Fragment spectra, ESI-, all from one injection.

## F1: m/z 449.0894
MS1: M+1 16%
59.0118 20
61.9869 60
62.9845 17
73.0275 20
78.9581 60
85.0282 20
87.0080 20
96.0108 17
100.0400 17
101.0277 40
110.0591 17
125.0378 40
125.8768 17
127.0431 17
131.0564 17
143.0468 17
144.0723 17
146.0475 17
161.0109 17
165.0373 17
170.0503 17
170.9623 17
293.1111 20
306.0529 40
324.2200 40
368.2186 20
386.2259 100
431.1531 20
By mass alone: 96.0108 C4H2NO2-, 87.0080 C3H3O3-. Observed at 7.8 min.

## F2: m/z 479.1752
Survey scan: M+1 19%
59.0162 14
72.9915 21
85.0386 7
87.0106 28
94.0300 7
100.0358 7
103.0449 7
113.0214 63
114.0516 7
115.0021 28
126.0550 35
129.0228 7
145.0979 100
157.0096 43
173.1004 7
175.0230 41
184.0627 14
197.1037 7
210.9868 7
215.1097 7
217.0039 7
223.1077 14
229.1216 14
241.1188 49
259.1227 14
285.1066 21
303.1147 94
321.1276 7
By mass alone: 145.0979 C6H13N2O2-, 87.0106 C3H3O3-. Observed at 7.7 min.

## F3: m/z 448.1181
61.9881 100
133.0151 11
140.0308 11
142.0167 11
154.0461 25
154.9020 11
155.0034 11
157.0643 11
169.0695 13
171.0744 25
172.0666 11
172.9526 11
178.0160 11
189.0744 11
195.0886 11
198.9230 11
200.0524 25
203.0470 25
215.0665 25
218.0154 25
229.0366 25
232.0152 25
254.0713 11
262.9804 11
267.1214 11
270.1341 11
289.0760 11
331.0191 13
Ranked ion formulas (unconfirmed): C20H22N3O7S-, score 0.11. The spectrum may be mixed. Observed at 7.6 min.

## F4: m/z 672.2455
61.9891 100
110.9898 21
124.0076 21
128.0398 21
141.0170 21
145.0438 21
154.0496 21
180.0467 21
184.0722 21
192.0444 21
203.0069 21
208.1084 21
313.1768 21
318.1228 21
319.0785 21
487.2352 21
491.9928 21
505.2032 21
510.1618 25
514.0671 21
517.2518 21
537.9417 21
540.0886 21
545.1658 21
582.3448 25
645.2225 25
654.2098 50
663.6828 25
Ranked ion formulas (unconfirmed): C37H38NO11-, score 0.08. Observed at 7.6 min.

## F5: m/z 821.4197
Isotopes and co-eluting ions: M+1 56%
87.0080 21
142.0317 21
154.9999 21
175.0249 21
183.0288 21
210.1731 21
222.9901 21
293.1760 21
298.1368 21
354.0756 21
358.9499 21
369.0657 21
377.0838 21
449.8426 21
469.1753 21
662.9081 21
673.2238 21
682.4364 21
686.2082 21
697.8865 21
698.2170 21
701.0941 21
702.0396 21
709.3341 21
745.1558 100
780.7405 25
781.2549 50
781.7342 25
By mass alone: 87.0080 C3H3O3-. Observed at 7.5 min.

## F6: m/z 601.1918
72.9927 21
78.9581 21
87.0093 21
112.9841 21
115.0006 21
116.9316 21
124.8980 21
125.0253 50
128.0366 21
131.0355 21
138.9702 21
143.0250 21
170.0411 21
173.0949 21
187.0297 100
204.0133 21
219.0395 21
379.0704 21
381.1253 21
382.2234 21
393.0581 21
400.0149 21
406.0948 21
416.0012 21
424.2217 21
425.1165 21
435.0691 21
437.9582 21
By mass alone: 87.0093 C3H3O3-, 72.9927 C2HO3-. Observed at 7.7 min.

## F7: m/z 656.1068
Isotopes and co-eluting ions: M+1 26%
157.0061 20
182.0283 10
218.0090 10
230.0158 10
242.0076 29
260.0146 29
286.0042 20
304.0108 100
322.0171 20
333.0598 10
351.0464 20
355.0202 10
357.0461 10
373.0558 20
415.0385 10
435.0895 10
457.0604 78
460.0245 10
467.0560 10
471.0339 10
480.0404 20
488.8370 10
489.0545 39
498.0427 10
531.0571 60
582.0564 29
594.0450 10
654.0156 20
Ranked ion formulas (unconfirmed): C30H26NO14S-, score 0.19. Observed at 7.9 min.

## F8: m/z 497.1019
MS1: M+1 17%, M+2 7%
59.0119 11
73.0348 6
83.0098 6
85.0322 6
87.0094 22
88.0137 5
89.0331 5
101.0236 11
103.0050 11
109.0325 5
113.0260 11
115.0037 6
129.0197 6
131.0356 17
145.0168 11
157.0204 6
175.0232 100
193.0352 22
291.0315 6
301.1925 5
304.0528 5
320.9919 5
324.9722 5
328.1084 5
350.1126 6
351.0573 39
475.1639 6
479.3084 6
By mass alone: 115.0037 C4H3O4-, 113.0260 C5H5O3-, 103.0050 C3H3O4-, 87.0094 C3H3O3-. Observed at 7.8 min.

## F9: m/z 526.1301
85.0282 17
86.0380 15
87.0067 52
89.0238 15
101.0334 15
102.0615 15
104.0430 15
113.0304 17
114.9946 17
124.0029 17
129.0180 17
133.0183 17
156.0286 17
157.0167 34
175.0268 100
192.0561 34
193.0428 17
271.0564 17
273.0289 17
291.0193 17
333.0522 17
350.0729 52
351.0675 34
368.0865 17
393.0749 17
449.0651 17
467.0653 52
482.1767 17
Losses from the precursor: C3H9N to 467.0653. By mass alone: 89.0238 C3H5O3-. Observed at 7.8 min.

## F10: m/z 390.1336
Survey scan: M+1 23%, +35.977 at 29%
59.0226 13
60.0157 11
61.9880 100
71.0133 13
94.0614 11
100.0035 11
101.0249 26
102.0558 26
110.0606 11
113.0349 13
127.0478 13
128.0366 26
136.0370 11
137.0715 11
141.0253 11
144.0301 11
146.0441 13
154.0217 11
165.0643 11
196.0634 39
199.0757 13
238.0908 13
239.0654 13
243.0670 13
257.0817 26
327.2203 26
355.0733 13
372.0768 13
By mass alone: 102.0558 C4H8NO2-, 100.0035 C3H2NO3-, 71.0133 C3H3O2-. Observed at 7.8 min.

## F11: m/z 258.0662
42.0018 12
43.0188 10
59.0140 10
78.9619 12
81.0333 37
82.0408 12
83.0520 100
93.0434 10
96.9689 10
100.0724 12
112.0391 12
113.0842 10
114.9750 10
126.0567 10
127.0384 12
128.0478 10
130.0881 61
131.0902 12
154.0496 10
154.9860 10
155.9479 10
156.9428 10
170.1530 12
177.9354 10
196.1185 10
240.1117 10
By mass alone: 59.0140 C2H3O2-, 43.0188 C2H3O-. Observed at 7.7 min.

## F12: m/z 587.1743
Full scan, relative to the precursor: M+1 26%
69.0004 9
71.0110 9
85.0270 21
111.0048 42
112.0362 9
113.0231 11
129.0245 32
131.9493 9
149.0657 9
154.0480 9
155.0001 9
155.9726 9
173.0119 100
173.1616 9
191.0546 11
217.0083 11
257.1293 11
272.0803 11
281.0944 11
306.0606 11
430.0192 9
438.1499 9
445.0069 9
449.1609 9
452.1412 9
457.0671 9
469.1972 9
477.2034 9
Ranked ion formulas (unconfirmed): C32H26F3N4O2S-, score 0.15. Observed at 7.8 min.

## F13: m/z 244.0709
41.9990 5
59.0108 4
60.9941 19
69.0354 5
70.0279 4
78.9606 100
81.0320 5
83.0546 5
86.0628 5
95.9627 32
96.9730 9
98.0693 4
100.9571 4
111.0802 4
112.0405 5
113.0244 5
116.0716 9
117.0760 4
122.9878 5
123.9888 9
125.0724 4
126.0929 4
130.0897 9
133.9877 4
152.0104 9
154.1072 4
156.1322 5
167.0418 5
No annotation. Observed at 7.8 min.

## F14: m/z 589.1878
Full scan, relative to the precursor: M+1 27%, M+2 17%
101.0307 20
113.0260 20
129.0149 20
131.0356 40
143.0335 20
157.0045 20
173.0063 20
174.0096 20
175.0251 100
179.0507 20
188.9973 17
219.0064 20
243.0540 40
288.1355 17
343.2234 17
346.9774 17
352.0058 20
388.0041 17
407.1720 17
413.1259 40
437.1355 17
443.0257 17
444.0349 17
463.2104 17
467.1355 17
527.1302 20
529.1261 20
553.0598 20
By mass alone: 113.0260 C5H5O3-. Observed at 7.8 min.

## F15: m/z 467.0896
61.9891 20
71.0168 20
85.0269 20
87.0106 60 C3H3O3-
95.0124 20
113.0289 40
115.0081 100
129.0211 20
157.0131 60 C7H3F2O2-
165.0210 20
175.0230 80
217.0287 20
235.0495 20
262.1218 17
272.0869 17
273.0288 40
281.1670 17
286.0089 17
286.9675 17
291.0432 40
293.1736 17
300.9825 17
305.9987 17
333.0393 100
346.9640 20
393.0748 20
407.0213 20 C18H9F2O9- loss of C2H8N2
448.8327 20
Ion formula probably C20H17F2N2O9-. Observed at 7.7 min.

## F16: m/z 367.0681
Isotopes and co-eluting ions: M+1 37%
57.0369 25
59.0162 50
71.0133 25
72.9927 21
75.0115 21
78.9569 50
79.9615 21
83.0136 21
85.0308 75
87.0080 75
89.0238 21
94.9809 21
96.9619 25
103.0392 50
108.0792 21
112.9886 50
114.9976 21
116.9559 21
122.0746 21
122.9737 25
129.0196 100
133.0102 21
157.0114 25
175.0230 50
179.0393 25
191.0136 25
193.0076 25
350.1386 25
By mass alone: 89.0238 C3H5O3-, 87.0080 C3H3O3-, 85.0308 C4H5O2-, 72.9927 C2HO3-, 71.0133 C3H3O2-. Observed at 7.6 min.

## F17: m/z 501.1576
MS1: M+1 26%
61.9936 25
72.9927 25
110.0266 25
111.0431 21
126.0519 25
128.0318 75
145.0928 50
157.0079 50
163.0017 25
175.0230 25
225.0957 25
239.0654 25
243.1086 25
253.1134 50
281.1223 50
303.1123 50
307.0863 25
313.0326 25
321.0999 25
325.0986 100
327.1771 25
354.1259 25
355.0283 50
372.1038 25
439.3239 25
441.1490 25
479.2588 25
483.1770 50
Losses from the precursor: C6H12O6 to 321.0999. By mass alone: 72.9927 C2HO3-. Observed at 7.7 min.

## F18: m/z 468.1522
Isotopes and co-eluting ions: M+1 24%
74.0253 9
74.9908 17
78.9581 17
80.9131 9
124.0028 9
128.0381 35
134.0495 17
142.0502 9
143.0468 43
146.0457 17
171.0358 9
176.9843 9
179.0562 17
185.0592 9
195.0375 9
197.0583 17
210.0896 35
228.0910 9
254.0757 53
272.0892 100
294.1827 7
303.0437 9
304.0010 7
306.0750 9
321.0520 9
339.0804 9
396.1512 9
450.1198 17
By mass alone: 74.0253 C2H4NO2-. Ranked ion formulas (unconfirmed): C20H27N3O8P-, score 0.11. Observed at 7.5 min.

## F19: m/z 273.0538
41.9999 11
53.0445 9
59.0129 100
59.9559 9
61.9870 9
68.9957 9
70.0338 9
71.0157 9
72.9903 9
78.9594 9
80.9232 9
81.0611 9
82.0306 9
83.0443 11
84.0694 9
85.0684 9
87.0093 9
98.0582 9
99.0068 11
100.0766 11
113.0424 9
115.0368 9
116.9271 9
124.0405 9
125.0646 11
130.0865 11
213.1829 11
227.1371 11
By mass alone: 87.0093 C3H3O3-, 82.0306 C4H4NO-, 71.0157 C3H3O2-, 59.0129 C2H3O2-. Observed at 7.7 min.

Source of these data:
Species: Haliotis discus hannai
Mass spectrometer: ABI Sciex 5600 TripleTOF
Acclimation: 30 °C for 62 days
Treatment: 31 °C acute heat for 3 hours
Material: hepatopancreas
Method: negative ion mode, HILIC
Sample metadata: heat exposure: group H exposure to 31°C for 3hours; chromatography: HILIC; Acquity UPLC BEH Amide (100 x 2.1mm, 1.7µm)
Study: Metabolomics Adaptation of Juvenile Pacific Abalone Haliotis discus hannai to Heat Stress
